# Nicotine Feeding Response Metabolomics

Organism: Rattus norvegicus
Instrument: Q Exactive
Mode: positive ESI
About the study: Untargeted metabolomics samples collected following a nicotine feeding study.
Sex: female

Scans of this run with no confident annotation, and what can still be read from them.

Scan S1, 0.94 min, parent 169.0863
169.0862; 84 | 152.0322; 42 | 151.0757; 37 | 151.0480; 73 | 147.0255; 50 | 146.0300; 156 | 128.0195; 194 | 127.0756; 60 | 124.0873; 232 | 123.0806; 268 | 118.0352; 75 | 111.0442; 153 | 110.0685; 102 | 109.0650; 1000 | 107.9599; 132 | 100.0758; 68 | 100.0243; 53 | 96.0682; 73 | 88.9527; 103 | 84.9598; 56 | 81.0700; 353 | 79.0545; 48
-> Likely formula C9H12O3 ([M+H]+, ion C9H13O3+). Estimated probability 0.80.
Fragment ions: 79.0545 C6H7+ (loss of C3H6O3); 81.0700 C6H9+ (loss of C3H4O3); 109.0650 C7H9O+ (loss of C2H4O2); 111.0442 C6H7O2+ (loss of C3H6O); 123.0806 C8H11O+ (loss of CH2O2); 127.0756 C7H11O2+ (loss of C2H2O); 169.0862 precursor
Ranked candidates for C9H12O3 [M+H]+: 8-oxaspiro[4.5]decane-7,9-dione, O=C1CC2(CCCC2)CC(=O)O1, p=8%; 3-methyl-2-(3-oxobutyl)-2H-furan-5-one, CC(=O)CCC1OC(=O)C=C1C, p=4%; none of these, p=88%

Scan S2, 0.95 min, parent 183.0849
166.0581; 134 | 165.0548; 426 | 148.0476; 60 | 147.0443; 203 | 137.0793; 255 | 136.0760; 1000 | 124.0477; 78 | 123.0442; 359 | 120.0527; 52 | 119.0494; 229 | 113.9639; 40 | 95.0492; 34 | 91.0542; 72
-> [M+H]+ of C9H11NO3, probably Tyrosine, NC(Cc1ccc(O)cc1)C(=O)O. Class: Carboxylic acids and derivatives. What was isolated is the M+1 isotope of that ion. Estimated probability 0.86.

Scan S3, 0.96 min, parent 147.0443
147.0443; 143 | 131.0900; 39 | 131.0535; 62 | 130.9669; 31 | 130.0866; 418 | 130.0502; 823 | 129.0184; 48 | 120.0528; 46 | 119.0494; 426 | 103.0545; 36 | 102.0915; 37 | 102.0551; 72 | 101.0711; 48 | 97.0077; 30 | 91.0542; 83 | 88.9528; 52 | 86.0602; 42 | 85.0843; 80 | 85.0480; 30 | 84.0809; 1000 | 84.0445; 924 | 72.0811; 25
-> Mass differences fit CO to 119.0494. Fragments with one fitting formula: 91.0542 C7H7+, 84.0809 C5H10N+, 84.0445 C4H6NO+. Often a marker: 84.0809 (lysine or pipecolate immonium), 84.0445 (glutamate or glutamine fragment); isomers are possible.

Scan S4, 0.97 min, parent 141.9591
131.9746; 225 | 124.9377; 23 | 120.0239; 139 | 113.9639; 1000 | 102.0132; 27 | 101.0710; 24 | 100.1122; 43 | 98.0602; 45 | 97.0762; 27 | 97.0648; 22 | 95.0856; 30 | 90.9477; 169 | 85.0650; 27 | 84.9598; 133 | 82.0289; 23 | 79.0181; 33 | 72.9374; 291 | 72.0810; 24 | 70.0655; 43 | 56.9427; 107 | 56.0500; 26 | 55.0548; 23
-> Reads as inorganic or metal-containing ion. Estimated probability 0.80.

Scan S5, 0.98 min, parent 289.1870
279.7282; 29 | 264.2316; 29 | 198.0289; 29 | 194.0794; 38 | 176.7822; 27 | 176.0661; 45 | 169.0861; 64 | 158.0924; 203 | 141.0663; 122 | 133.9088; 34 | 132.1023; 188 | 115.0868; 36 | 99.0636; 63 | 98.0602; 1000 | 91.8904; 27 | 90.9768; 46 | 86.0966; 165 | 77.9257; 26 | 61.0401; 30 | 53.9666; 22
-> Likely formula C12H24N4O4 ([M+H]+, ion C12H25N4O4+). Class: Carboxylic acids and derivatives. Estimated probability 0.73.
Fragment ions: 86.0966 C5H12N+; 98.0602 C5H8NO+; 132.1023 C6H14NO2+; 141.0663 C6H9N2O2+; 158.0924 C6H12N3O2+; 169.0861 C9H13O3+; 176.0661 C5H10N3O4+

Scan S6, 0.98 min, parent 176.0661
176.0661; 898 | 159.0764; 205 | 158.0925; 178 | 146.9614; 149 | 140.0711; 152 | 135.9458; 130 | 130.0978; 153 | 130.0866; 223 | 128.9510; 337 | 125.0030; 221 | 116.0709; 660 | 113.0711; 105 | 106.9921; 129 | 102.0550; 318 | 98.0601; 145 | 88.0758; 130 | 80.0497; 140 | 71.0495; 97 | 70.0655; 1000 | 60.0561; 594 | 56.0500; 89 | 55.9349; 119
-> Best ion formula, uncertain: C5H10N3O4+. The call may need more than this one scan.

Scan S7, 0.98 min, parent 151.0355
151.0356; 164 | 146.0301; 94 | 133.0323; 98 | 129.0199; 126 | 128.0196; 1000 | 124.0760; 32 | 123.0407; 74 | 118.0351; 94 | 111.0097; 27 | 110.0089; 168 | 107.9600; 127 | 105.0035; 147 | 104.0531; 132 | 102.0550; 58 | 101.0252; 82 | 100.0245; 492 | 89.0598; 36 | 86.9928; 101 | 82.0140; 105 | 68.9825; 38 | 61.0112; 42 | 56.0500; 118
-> Reads as magnesium adduct ion (MgC5H7N2O2+). Estimated probability 0.79.

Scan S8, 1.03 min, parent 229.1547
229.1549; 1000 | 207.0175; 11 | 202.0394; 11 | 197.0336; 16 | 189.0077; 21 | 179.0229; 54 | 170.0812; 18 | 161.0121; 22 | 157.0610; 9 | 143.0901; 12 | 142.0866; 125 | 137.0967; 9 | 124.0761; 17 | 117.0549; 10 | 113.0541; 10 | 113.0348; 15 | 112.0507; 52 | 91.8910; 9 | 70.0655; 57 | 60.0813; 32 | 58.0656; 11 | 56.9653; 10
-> Best ion formula, uncertain: C11H21N2O3+. Class: Carboxylic acids and derivatives. Estimated probability 0.90.
Fragment ions: 58.0656 C3H8N+; 60.0813 C3H10N+; 70.0655 C4H8N+; 113.0348 C4H5N2O2+; 117.0549 C5H9O3+; 124.0761 C7H10NO+; 137.0967 C9H13O+ (loss of C2H8N2O2); 142.0866 C7H12NO2+ (loss of C4H9NO); 157.0610 C6H9N2O3+ (loss of C5H12); 170.0812 C8H12NO3+ (loss of C3H9N); 229.1549 precursor
Ranked candidates for C11H20N2O3 [M]+: Tmap, CC(C(=O)N1CCCC1C(=O)[O-])[N+](C)(C)C, p=30%; none of these, p=70%

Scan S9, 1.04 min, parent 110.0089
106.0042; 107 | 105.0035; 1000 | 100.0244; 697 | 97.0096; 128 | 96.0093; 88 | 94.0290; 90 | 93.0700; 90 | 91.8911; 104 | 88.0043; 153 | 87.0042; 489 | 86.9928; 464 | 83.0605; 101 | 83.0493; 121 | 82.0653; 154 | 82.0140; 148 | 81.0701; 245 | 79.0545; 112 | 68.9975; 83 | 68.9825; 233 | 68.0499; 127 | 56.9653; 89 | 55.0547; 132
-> Reads as magnesium adduct ion (MgC3H4NO2+). Estimated probability 0.96.

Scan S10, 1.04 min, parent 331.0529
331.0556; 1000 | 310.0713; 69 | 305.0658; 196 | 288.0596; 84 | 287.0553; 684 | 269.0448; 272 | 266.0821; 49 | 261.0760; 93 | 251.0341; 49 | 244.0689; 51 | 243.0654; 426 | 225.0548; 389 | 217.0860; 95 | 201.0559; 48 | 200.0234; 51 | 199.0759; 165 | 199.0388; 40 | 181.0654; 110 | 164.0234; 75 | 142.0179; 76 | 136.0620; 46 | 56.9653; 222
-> Unknown.

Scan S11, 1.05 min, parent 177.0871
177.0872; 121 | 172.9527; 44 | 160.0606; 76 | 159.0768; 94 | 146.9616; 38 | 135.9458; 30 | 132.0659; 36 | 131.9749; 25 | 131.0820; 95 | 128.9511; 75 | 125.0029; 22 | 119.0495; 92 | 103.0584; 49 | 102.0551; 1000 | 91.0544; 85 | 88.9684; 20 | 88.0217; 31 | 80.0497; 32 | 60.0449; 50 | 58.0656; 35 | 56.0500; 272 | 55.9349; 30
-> [M+H]+ of C6H12N2O4, probably Ethylenediaminediacetic acid, O=C(O)CNCCNCC(=O)O. Class: Carboxylic acids and derivatives. Estimated probability 0.71.
Fragment ions: 56.0500 C3H6N+; 60.0449 C2H6NO+; 102.0551 C4H8NO2+ from *CCNCC(=O)O; 131.0820 C5H11N2O2+ (loss of CH2O2); 159.0768 C6H11N2O3+ (loss of H2O); 160.0606 C6H10NO4+ (loss of NH3); 177.0872 precursor
Ranked candidates for C6H12N2O4 [M+H]+: Ethylenediaminediacetic acid, O=C(O)CNCCNCC(=O)O, p=71%; 2-[2-aminoethyl(carboxymethyl)amino]acetic acid, NCCN(CC(=O)O)CC(=O)O, p=11%; none of these, p=18%

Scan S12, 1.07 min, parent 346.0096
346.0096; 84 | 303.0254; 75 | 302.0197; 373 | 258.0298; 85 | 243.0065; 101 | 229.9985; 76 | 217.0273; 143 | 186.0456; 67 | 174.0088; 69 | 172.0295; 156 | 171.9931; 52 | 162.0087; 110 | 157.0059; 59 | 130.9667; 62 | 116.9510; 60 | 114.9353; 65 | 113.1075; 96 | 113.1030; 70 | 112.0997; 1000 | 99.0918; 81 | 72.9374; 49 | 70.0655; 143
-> Mass differences fit CO2 to 302.0197. Fragments with one fitting formula: 113.1075 C6H13N2+, 99.0918 C5H11N2+, 70.0655 C4H8N+.

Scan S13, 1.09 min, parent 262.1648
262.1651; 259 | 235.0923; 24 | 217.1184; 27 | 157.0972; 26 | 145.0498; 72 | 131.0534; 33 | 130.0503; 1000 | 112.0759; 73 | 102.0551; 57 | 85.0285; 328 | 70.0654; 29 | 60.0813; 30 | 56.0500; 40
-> Tentatively the lipid CAR 5:0;O (C12H23NO5, [M+H]+). Estimated probability 0.56.
Fragment ions: 85.0285 C4H5O2+; 102.0551 C4H8NO2+; 112.0759 C6H10NO+; 130.0503 C5H8NO3+; 145.0498 C6H9O4+; 262.1651 precursor

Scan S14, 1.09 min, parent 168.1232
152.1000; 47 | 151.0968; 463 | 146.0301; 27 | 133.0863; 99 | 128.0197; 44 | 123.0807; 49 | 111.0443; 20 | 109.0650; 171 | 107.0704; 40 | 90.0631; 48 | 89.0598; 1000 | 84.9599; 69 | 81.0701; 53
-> [M+NH4]+ of C6H14O4, probably Triethylene glycol, OCCOCCOCCO. Class: Organooxygen compounds. Estimated probability 0.80.
Fragment ions: 89.0598 C4H9O2+ from *CCOCCO; 107.0704 C4H11O3+ from *OCCOCCO; 133.0863 C6H13O3+ (loss of H2O + NH3); 151.0968 C6H15O4+ (loss of NH3)
Ranked candidates for C6H14O4 [M+NH4]+: Triethylene glycol, OCCOCCOCCO, p=80%; none of these, p=20%

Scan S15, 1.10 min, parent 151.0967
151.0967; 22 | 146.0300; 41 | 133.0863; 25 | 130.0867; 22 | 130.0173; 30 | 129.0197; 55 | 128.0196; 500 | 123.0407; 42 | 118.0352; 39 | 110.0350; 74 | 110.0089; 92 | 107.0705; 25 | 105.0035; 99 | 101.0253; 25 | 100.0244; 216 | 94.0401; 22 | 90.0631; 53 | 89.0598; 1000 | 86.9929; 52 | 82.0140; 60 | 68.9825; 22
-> [M+H]+ of C6H14O4, probably Triethylene glycol, OCCOCCOCCO. Class: Organooxygen compounds. Estimated probability 0.79.
Fragment ions: 89.0598 C4H9O2+ from *CCOCCO; 151.0967 precursor
Ranked candidates for C6H14O4 [M+H]+: Triethylene glycol, OCCOCCOCCO, p=79%; none of these, p=21%

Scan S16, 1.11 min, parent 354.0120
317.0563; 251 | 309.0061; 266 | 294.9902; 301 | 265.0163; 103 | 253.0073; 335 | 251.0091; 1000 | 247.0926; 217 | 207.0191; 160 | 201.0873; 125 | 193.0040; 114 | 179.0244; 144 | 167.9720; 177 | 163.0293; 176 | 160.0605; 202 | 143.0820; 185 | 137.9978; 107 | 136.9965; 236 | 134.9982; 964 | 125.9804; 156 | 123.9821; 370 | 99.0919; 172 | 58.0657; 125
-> Reads as iron adduct ion (FeC10H15N2O7Na+). Estimated probability 0.53.

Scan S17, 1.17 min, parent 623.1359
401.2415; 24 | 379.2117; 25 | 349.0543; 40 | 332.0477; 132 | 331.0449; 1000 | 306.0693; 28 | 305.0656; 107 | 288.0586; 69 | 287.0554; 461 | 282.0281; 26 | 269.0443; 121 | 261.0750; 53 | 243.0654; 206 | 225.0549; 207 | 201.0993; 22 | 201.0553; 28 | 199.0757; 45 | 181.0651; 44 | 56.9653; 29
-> Tentative formulas, best first: C38H23O9+, score 0.34.

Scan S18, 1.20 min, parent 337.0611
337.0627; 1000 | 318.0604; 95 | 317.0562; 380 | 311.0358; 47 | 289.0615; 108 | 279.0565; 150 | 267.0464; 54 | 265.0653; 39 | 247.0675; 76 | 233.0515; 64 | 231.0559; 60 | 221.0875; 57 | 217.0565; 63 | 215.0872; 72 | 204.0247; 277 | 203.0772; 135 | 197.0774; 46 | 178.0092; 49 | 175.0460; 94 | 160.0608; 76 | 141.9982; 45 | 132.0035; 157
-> Mass differences fit HF to 317.0562.

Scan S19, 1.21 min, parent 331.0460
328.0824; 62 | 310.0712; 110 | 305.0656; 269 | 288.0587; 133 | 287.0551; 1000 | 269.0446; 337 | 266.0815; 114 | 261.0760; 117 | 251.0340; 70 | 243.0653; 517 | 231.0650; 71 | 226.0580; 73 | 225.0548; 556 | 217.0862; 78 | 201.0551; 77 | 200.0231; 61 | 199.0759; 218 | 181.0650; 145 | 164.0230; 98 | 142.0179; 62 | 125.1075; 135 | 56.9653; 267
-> Mass differences fit CO2 to 287.0551. Fragments with one fitting formula: 125.1075 C7H13N2+.

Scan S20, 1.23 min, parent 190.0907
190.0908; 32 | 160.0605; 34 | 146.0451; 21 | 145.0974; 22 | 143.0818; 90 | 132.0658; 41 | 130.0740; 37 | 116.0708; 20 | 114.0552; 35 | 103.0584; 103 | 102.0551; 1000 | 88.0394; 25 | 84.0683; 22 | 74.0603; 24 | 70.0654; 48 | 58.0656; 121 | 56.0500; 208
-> Tentatively 2-[3-(carboxymethyl)imidazolidin-1-yl]acetic acid, O=C(O)CN1CCN(CC(=O)O)C1 (C7H12N2O4, [M+H]+). Class: Carboxylic acids and derivatives. What was isolated is the M+1 isotope of that ion. Estimated probability 0.58.

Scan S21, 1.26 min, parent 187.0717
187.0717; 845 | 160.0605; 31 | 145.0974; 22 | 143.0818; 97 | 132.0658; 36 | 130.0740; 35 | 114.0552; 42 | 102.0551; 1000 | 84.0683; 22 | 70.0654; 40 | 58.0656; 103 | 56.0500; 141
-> Best ion formula, uncertain: C7H11N2O4+. Estimated probability 0.60.
Fragment ions: 56.0500 C3H6N+; 58.0656 C3H8N+; 102.0551 C4H8NO2+ (loss of C3H3NO2); 114.0552 C5H8NO2+ (loss of C2H3NO2); 143.0818 C6H11N2O2+ (loss of CO2); 187.0717 precursor
Ranked candidates for C7H11N2O4 [M]+: O=C(O)C[N+]1(CC(=O)O)C=NCC1, p=11%; none of these, p=89%

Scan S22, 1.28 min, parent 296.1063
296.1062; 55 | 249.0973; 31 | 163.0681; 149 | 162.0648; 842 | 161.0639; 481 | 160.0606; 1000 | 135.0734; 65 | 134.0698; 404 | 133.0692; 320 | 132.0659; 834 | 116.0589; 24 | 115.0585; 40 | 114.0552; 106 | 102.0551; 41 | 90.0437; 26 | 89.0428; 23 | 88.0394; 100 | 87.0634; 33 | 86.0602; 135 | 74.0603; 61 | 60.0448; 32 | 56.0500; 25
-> Fragments with one fitting formula: 132.0659 C5H10NO3+, 114.0552 C5H8NO2+, 88.0394 C3H6NO2+, 86.0602 C4H8NO+, 74.0603 C3H8NO+.
